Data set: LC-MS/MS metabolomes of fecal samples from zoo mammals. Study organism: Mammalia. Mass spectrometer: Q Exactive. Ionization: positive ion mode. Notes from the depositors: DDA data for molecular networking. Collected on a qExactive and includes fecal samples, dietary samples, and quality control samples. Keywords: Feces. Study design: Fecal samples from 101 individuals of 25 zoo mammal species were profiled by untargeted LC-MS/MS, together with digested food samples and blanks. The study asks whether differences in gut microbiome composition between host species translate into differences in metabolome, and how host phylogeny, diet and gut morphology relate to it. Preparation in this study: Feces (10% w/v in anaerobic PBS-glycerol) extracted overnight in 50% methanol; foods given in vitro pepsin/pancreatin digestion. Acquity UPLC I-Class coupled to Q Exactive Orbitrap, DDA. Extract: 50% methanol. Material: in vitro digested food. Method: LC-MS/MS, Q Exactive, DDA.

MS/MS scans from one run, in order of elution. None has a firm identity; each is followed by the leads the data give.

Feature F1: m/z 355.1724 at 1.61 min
    338.1449=18 C14H20N5O5+ (NH3 lost)
    337.1615=17 C14H21N6O4+ (H2O lost)
    320.1346=4 C14H18N5O4+ (H2O + NH3 lost)
    267.1081=6 C11H15N4O4+ (C3H8N2O lost)
    266.1244=9 C11H16N5O3+ (C3H7NO2 lost)
    249.0979=100 C11H13N4O3+
    248.1141=48 C11H14N5O2+
    227.1137=33 C9H15N4O3+
    221.1032=98 C10H13N4O2+
    220.1192=67 C10H14N5O+
    209.1031=7 C9H13N4O2+
    204.0766=9 C10H10N3O2+
    176.0818=13 C9H10N3O+
    166.0611=9 C7H8N3O2+
    110.0713=44 C5H8N3+
    101.0709=7 C4H9N2O+
    84.0444=5 C4H6NO+
    83.0603=4
Assignment: Tentatively CC(NC(=O)C(Cc1cnc[nH]1)NC(=O)C(N)CCC(N)=O)C(=O)O or a related isomer (C14H22N6O5, [M+H]+). Estimated probability 0.61.
Ranked candidates for C14H22N6O5 [M+H]+: CC(NC(=O)C(Cc1cnc[nH]1)NC(=O)C(N)CCC(N)=O)C(=O)O 0.61; not listed 0.39

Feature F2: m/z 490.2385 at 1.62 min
    490.2382=72 precursor
    420.2026=3
    419.2012=48 C17H28N6NaO5+ (C3H5NO lost)
    402.1937=6
    401.1904=100 C17H26N6NaO4+ (C3H7NO2 lost)
    373.1957=40 C16H26N6NaO3+
    282.1422=54 C11H21N3NaO4+
    264.1316=12 C11H19N3NaO3+
    249.0957=7 C9H14N4NaO3+
    247.1053=12 C11H16N2NaO3+
    203.0660=2
    199.1439=7 C10H19N2O2+
    186.0876=4
    179.0427=10 C6H8N2NaO3+
    178.0587=9 C6H9N3NaO2+
    171.1491=7 C9H19N2O+
    169.0589=5 C5H10N2NaO3+
    72.0808=7 C4H10N+
Assignment: Ion formula probably C20H33N7NaO6+. Estimated probability 0.80.

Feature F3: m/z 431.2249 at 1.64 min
    319.1539=48
    228.1339=24 C10H18N3O3+
    211.1072=23 C10H15N2O3+
    210.1237=31 C10H16N3O2+
    204.0981=45 C7H14N3O4+
    200.1393=86 C9H18N3O2+
    187.0714=55 C7H11N2O4+
    186.0872=27 C7H12N3O3+
    183.1129=77 C9H15N2O2+
    182.1288=71 C9H16N3O+
    170.0448=22 C7H8NO4+
    147.0763=32 C5H11N2O3+
    130.0500=25 C5H8NO3+
    129.1022=72 C6H13N2O+
    101.0709=47 C4H9N2O+
    84.0808=100 C5H10N+
    72.0809=60 C4H10N+
    70.0653=28 C4H8N+
Assignment: Ion formula probably C17H31N6O7+. Estimated probability 0.76.
